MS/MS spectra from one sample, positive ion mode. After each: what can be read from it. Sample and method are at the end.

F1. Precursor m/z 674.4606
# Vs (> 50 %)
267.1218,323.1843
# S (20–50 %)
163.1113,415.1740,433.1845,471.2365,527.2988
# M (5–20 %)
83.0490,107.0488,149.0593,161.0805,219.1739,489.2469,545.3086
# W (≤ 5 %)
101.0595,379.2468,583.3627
Likely CC(C)(C)c1cc(CCC(=O)OCC(CO)(CO)COC(=O)CCc2cc(C(C)(C)C)c(O)c(C(C)(C)C)c2)cc(C(C)(C)C)c1O (C39H60O8, [M+NH4]+). Likely class: Benzene and substituted derivatives. RT 6.4 min.
Possible structures for C39H60O8 [M+NH4]+ (probability): CC(C)(C)c1cc(CCC(=O)OCC(CO)(CO)COC(=O)CCc2cc(C(C)(C)C)c(O)c(C(C)(C)C)c2)cc(C(C)(C)C)c1O (0.77) | none of these (0.23)
Annotated peaks: m/z 83.0490 C5H7O+ | m/z 101.0595 C5H9O2+ | m/z 107.0488 C7H7O+ hydroxybenzyl | m/z 149.0593 C9H9O2+ | m/z 161.0805 C7H13O4+ | m/z 163.1113 C11H15O+ | m/z 219.1739 C15H23O+ | m/z 267.1218 C14H19O5+ | m/z 323.1843 C18H27O5+ | m/z 379.2468 C22H35O5+ | m/z 433.1845 C23H29O8+ | m/z 489.2469 C27H37O8+ | m/z 545.3086 C31H45O8+

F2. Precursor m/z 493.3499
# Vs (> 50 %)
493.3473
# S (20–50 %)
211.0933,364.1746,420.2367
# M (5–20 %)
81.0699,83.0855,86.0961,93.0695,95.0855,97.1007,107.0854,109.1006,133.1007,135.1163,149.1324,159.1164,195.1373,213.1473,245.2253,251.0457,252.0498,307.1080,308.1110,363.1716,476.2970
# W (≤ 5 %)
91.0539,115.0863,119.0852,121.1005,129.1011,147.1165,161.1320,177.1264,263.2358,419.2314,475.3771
By mass alone: 161.1320 C12H17+, 159.1164 C12H15+, 149.1324 C11H17+, 135.1163 C10H15+, 133.1007 C10H13+, 121.1005 C9H13+, 119.0852 C9H11+, 115.0863 C5H11N2O+, 109.1006 C8H13+, 107.0854 C8H11+, 97.1007 C7H13+, 95.0855 C7H11+, 93.0695 C7H9+, 86.0961 C5H12N+, 83.0855 C6H11+, 81.0699 C6H9+. Formula: undetermined. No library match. RT 6.5 min.

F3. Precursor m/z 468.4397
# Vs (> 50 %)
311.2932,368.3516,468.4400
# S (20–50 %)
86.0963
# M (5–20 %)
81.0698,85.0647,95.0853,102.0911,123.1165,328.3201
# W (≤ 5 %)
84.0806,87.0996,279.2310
[M+H]+ of C29H57NO3; a weak lead is CCCCCCCCCCCCCCCCCC(=O)OCCN1C(C)(C)CC(O)CC1(C)C or something close to it. Likely class: Fatty Acyls. RT 6.5 min.
Possible structures for C29H57NO3 [M+H]+ (probability): CCCCCCCCCCCCCCCCCC(=O)OCCN1C(C)(C)CC(O)CC1(C)C (0.69) | none of these (0.31)
Annotated peaks: m/z 81.0698 C6H9+ | m/z 84.0806 C5H10N+ | m/z 85.0647 C5H9O+ | m/z 86.0963 C5H12N+ | m/z 95.0853 C7H11+ | m/z 102.0911 C5H12NO+ | m/z 123.1165 C9H15+ | m/z 311.2932 C20H39O2+ | m/z 328.3201 C20H42NO2+ | m/z 368.3516 C23H46NO2+ | m/z 468.4400 C29H58NO3+ (precursor)

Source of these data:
Organism or sample type: Homo sapiens
Acquired on: Q Exactive
Method: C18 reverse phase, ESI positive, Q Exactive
Clinical group: no disease reported
Extract: methanol-water (1:1)
Material: tooth powder
Title: phase2 1000 teeth
Tags: Teeth, Stains
Repository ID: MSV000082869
